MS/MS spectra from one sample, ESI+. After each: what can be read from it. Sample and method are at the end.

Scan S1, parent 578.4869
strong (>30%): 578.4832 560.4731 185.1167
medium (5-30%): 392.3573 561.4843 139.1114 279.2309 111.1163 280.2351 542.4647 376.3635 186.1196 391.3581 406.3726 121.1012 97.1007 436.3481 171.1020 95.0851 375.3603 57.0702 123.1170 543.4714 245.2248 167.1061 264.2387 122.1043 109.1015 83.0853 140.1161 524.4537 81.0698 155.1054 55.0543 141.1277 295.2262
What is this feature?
Neutral losses: H2O to 560.4731, 2 H2O to 542.4647. By mass alone: 171.1020 C9H15O3+, 139.1114 C9H15O+, 121.1012 C9H13+, 111.1163 C8H15+, 97.1007 C7H13+.

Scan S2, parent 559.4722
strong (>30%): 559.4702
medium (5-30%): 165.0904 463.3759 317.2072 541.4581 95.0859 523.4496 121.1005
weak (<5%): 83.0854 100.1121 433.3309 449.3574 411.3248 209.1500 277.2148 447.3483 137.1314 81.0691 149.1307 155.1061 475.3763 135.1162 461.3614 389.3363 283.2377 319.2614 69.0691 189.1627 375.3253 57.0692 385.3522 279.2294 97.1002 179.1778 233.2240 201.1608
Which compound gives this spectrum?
Neutral losses: 2 H2O to 523.4496. Tentative composition C36H63O4+.

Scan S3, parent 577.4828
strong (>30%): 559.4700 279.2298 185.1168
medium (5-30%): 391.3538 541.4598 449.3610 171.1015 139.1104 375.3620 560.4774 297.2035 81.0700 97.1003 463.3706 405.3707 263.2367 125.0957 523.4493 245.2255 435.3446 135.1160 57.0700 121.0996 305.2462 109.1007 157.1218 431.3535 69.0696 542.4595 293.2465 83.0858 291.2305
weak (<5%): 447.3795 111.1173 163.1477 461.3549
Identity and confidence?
Neutral losses: H2O to 559.4700, 2 H2O to 541.4598. Main product ions: 559.4700 C36H63O4+, 541.4598 C36H61O3+, 449.3610 C28H49O4+, 375.3620 C26H47O+, 185.1168 C10H17O3+, 171.1015 C9H15O3+. Tentative composition C36H65O5+.

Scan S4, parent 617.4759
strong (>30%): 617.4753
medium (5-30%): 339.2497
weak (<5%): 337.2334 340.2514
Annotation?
Tentative composition C36H66NaO6+.

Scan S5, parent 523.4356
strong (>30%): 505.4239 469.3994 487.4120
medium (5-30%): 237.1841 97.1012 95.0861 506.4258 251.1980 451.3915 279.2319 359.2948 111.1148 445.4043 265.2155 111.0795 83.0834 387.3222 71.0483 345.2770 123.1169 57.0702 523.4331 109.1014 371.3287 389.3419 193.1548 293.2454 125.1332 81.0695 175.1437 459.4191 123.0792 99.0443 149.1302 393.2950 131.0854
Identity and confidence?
Neutral losses: H2O to 505.4239, 2 H2O to 487.4120. Assigned ions: 505.4239 C32H57O4+, 487.4120 C32H55O3+, 237.1841 C15H25O2+, 97.1012 C7H13+. Tentative composition C32H59O5+.

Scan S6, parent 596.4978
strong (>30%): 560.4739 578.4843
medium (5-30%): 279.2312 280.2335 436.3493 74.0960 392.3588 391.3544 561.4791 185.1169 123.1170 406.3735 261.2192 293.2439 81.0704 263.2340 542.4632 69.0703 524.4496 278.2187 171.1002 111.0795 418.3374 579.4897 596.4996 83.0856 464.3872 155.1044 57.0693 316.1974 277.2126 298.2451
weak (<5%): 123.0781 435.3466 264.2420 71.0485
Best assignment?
Neutral losses: H2O to 578.4843, 2 H2O to 560.4739. By mass alone: 123.1170 C9H15+, 83.0856 C6H11+, 81.0704 C6H9+, 74.0960 C4H12N+, 69.0703 C5H9+.

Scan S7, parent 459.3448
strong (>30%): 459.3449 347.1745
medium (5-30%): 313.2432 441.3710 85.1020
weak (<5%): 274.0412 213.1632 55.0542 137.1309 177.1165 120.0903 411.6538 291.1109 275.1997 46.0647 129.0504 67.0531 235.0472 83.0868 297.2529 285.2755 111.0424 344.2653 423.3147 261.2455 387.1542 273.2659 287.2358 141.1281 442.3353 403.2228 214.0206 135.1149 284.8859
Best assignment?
By mass alone: 55.0542 C4H7+, 46.0647 C2H8N+.

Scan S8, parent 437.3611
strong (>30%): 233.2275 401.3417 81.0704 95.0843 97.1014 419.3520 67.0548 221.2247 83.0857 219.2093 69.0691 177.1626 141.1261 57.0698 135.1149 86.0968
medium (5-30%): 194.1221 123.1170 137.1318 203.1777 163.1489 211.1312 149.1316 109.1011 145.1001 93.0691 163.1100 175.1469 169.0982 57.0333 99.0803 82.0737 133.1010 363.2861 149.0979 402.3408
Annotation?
By mass alone: 97.1014 C7H13+, 83.0857 C6H11+, 81.0704 C6H9+, 69.0691 C5H9+, 67.0548 C5H7+.

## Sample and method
Species: Homo sapiens
Acquired on: 6545 Q-TOF LC/MS
Study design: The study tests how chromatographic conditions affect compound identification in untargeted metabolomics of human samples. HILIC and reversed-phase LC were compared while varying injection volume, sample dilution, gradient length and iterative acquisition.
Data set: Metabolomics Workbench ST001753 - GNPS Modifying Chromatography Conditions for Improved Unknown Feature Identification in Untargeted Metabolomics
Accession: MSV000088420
